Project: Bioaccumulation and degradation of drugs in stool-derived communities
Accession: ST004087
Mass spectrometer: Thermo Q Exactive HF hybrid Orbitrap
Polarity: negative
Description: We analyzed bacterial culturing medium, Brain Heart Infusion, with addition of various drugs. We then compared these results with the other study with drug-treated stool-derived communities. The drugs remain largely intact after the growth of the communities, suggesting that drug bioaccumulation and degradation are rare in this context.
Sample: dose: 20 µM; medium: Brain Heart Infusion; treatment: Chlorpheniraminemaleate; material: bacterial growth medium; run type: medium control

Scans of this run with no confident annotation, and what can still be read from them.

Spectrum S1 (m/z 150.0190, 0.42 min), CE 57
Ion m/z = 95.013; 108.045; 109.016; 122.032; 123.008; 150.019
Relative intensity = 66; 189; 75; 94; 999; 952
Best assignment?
Tentative composition C7H4NO3-.
Fragment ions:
- m/z 95.013 C5H3O2-
- m/z 150.019 C7H4NO3- precursor
Possible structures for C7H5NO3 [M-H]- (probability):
- 7% N-(3,6-dioxocyclohexa-1,4-dien-1-yl)formamide, O=CNC1=CC(=O)C=CC1=O
- 6% 1,3-benzoxazole-4,7-diol, Oc1ccc(O)c2ocnc12
- 5% O=CNC1=CC(=O)C(=O)C=C1 (in silico)
- 3% 1,3-benzoxazole-6,7-diol, Oc1ccc2ncoc2c1O
- 79% not listed

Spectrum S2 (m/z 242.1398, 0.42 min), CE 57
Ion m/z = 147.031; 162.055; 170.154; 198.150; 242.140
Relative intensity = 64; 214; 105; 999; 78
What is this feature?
Tentative composition C12H20NO4-.
Fragment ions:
- m/z 162.055 C9H8NO2-
- m/z 170.154 C10H20NO-
- m/z 198.150 C11H20NO2-
- m/z 242.140 C12H20NO4- precursor

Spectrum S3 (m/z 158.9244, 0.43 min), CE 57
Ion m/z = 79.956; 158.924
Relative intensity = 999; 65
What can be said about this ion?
[M-H]- of CH4O3S3, probably (sulfodisulfanyl)methane, CSSS(=O)(=O)O. This scan alone may not settle the call.
Possible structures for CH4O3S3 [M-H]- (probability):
- 74% (sulfodisulfanyl)methane, CSSS(=O)(=O)O
- 26% not listed

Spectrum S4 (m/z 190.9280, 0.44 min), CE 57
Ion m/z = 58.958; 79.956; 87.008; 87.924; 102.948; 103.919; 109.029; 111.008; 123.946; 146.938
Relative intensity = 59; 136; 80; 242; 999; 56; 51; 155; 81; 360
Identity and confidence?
Likely inorganic or metal-containing ion.

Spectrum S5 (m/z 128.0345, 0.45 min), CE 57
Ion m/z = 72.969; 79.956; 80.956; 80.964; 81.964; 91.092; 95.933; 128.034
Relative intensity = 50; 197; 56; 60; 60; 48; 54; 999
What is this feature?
Tentative composition C5H6NO3-.

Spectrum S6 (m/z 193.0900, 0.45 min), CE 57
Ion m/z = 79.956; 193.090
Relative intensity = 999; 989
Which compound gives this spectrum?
Tentatively octane-1-sulfonic acid, CCCCCCCCS(=O)(=O)O (C8H18O3S, [M-H]-). Class: Organic sulfonic acids and derivatives.
Possible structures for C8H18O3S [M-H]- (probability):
- 69% octane-1-sulfonic acid, CCCCCCCCS(=O)(=O)O
- 31% not listed

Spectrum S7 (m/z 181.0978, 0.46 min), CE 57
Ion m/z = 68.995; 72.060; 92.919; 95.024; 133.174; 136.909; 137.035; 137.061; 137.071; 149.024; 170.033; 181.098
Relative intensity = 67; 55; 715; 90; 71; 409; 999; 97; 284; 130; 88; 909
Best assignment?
Ion C9H13N2O2-, likely [M-H]- of C9H14N2O2; structure open.
Fragment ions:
- m/z 95.024 C4H3N2O-
- m/z 137.035 C6H5N2O2-
- m/z 137.061 C8H9O2-
- m/z 137.071 C7H9N2O-
- m/z 181.098 C9H13N2O2- precursor
Possible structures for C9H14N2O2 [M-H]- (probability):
- 26% 5-pentan-2-yl-1H-pyrimidine-2,4-dione, CCCC(C)c1c[nH]c(=O)[nH]c1=O
- 7% CCC1(CC)C(=O)NC(=O)N=C1C (in silico)
- 5% 6-methyl-5-(2-methylpropyl)-1H-pyrimidine-2,4-dione, Cc1[nH]c(=O)[nH]c(=O)c1CC(C)C
- 3% 5,5-diethyl-2-methyl-1H-pyrimidine-4,6-dione, CCC1(CC)C(=O)N=C(C)NC1=O
- 59% not listed

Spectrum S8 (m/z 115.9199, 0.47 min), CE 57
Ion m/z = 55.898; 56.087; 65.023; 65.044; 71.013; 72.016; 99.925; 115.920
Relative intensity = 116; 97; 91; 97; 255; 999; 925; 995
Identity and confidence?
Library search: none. No confident formula. The spectrum may be mixed.

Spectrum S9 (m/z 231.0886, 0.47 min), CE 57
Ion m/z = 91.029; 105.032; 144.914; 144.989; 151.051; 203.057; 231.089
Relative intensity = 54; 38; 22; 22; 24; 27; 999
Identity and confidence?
Tentative composition C11H11N4O2-.
Fragment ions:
- m/z 91.029 C5H3N2-
- m/z 151.051 C7H7N2O2-
- m/z 203.057 C9H7N4O2-
- m/z 231.089 C11H11N4O2- precursor
Possible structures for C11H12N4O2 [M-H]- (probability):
- 20% O=C1NC(=Cc2c[nH]cn2)C(=O)N2CCCC12 (in silico)
- 80% not listed

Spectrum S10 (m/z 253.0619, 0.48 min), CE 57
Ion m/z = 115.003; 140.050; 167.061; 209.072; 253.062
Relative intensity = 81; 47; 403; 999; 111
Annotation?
Tentatively 9H-Pyrido(3,4-b)indole-3-carboxylic acid, 1-acetyl-, CC(=O)c1nc(C(=O)O)cc2c1[nH]c1ccccc12 (C14H10N2O3, [M-H]-). Class: Harmala alkaloids.
Fragment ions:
- m/z 140.050 C10H6N-
- m/z 167.061 C11H7N2-
- m/z 209.072 C13H9N2O-
- m/z 253.062 C14H9N2O3- precursor
Possible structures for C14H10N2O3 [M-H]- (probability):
- 65% 9H-Pyrido(3,4-b)indole-3-carboxylic acid, 1-acetyl-, CC(=O)c1nc(C(=O)O)cc2c1[nH]c1ccccc12
- 6% 1-acetylpyrido[3,4-b]indole-1-carboxylic acid, CC(=O)C1(C(=O)O)N=CC=C2C1=Nc1ccccc12
- 3% 6-acetyl-9H-pyrido[3,4-b]indole-3-carboxylic acid, CC(=O)c1ccc2[nH]c3cnc(C(=O)O)cc3c2c1
- 26% not listed

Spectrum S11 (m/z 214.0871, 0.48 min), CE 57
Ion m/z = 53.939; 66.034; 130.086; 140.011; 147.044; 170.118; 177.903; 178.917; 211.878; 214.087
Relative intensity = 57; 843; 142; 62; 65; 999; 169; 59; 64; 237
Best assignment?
Ion formula C13H12NO2-; adduct and structure open. Much of the strong signal is not assigned to this ion.

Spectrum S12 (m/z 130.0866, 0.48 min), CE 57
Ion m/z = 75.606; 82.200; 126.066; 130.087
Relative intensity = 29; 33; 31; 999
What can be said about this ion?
Tentative composition C6H12NO2-. This scan alone may not settle the call.

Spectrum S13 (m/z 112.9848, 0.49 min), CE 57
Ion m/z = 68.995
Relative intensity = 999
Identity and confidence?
[M-H]- of C2HF3O2, probably Trifluoroacetic acid, O=C(O)C(F)(F)F. Class: Carboxylic acids and derivatives. This scan alone may not settle the call.
Fragment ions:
- m/z 68.995 CF3-
Possible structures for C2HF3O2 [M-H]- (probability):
- 77% Trifluoroacetic acid, O=C(O)C(F)(F)F
- 23% not listed

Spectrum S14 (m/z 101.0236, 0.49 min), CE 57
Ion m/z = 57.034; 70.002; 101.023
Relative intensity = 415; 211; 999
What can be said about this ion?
Ion formula C4H5O3-; adduct and structure open. This scan alone may not settle the call.
Fragment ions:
- m/z 57.034 C3H5O-
- m/z 101.023 C4H5O3- precursor

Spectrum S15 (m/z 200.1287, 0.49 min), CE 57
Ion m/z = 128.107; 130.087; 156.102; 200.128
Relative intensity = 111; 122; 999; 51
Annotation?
Ion C10H18NO3-, likely [M-H]- of C10H19NO3; structure open. Class: Carboxylic acids and derivatives. The spectrum may be mixed.
Fragment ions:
- m/z 128.107 C7H14NO-
- m/z 130.087 C6H12NO2-
- m/z 156.102 C8H14NO2-
- m/z 200.128 C10H18NO3- precursor
